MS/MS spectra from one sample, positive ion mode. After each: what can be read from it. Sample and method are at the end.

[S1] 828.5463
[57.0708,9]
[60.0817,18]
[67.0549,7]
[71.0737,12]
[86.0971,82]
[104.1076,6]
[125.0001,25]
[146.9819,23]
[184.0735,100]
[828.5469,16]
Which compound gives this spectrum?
No confident formula. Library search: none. Observed at 11.8 min.

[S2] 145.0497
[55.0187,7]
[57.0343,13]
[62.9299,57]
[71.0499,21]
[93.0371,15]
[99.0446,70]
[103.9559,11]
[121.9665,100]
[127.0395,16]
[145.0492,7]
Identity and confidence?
Composition C6H9O4+; not identified further. A better scan would help confirm this. Some main peaks are unassigned, so the spectrum may be mixed. Observed at 11.8 min.

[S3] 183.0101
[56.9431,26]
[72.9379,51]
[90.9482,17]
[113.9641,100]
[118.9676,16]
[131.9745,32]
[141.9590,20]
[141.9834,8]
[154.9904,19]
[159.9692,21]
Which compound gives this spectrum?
Likely inorganic or metal-containing ion. Observed at 11.8 min.

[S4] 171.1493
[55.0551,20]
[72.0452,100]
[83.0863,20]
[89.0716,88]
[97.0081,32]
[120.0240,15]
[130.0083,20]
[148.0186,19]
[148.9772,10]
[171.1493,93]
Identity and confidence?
C9H19N2O+; most likely C9H18N2O as [M+H]+. No structure assigned. Observed at 11.8 min.
Chance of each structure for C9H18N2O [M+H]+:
  3-Cyclohexyl-1,1-dimethylurea, CN(C)C(=O)NC1CCCCC1, p=0.43
  none of these, p=0.57
Peak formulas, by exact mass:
  171.1493 C9H19N2O+ (precursor)
  89.0716 C3H9N2O+ (C6H10 lost)
  83.0863 C6H11+ (C3H8N2O lost)
  72.0452 C3H6NO+ (C6H13N lost)
  55.0551 C4H7+ (C5H12N2O lost)

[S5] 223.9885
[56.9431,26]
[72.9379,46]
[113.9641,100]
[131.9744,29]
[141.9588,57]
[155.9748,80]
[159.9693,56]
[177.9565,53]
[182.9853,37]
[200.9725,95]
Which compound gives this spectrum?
Likely inorganic or metal-containing ion. Observed at 11.8 min.

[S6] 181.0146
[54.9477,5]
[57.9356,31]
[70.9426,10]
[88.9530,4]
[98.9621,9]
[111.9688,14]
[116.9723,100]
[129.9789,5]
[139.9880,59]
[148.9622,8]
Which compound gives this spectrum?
Likely inorganic or metal-containing ion. Observed at 11.8 min.

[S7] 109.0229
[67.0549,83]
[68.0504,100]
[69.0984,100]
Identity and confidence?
Likely inorganic or metal-containing ion. A better scan would help confirm this. Observed at 11.8 min.

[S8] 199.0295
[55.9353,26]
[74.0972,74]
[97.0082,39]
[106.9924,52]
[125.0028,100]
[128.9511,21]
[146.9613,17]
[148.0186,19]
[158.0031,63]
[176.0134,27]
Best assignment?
No confident formula. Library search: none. Observed at 11.8 min.

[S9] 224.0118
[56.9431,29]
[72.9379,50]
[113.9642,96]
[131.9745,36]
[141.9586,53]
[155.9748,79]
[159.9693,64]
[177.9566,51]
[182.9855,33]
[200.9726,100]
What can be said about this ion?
Likely inorganic or metal-containing ion. Observed at 11.8 min.

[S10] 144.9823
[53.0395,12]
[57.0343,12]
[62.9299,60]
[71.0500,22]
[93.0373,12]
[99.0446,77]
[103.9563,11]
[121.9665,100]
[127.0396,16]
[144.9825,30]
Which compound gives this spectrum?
Likely inorganic or metal-containing ion. A better scan would help confirm this. Observed at 11.8 min.

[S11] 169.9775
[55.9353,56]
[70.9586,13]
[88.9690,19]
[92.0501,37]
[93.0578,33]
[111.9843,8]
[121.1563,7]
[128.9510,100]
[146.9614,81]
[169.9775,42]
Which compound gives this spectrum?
Likely inorganic or metal-containing ion. Observed at 11.8 min.

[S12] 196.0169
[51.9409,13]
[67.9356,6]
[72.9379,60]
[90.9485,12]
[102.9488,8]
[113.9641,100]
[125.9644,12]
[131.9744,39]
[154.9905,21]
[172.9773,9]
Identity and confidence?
Likely inorganic or metal-containing ion. Observed at 11.8 min.

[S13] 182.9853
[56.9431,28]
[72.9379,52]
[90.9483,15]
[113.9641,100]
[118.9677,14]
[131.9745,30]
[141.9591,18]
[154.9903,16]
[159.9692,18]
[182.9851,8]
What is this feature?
Likely inorganic or metal-containing ion. Observed at 11.8 min.

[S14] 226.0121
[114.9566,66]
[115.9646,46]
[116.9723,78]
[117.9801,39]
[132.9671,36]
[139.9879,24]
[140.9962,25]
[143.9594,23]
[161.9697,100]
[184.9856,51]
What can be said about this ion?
Likely inorganic or metal-containing ion. Observed at 11.8 min.

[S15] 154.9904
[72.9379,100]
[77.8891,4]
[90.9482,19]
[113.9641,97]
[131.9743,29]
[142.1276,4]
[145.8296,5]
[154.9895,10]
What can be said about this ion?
Likely inorganic or metal-containing ion. Observed at 11.8 min.

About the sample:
MS platform: Q Exactive
Sample: run type: pooled QC
Dataset: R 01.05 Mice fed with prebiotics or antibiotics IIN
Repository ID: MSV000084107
